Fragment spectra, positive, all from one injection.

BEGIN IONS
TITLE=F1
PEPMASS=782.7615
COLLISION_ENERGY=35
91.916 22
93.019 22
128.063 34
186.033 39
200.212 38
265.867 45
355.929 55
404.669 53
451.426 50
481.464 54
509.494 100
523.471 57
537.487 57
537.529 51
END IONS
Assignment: Ion formula probably C49H100NO5+. Retention time: 793 s.

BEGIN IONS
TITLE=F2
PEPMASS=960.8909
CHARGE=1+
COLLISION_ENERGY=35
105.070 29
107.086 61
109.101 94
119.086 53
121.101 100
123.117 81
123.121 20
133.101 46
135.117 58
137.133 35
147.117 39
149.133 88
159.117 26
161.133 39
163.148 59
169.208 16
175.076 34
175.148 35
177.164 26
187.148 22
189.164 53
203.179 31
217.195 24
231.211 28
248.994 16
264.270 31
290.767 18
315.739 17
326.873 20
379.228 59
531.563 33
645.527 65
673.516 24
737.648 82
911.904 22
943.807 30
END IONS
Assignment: Ion formula probably C61H116NO6+. Retention time: 793 s.

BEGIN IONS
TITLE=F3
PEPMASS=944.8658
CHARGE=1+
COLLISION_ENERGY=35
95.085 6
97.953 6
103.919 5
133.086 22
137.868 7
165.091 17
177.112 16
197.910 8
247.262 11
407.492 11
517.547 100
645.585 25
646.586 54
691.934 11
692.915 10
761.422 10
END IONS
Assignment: Ion formula probably C60H114NO6+. Much of the strong signal is not assigned to this ion. Retention time: 794 s.

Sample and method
Source: Homo sapiens
Instrument: Obitrap ID-X Tribrid
Time: 219 days post-mortem
Clinical group: deceased body donor
Material: tibial bone
Method: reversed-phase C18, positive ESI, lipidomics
Decomposition stage: Skeletonised
Project: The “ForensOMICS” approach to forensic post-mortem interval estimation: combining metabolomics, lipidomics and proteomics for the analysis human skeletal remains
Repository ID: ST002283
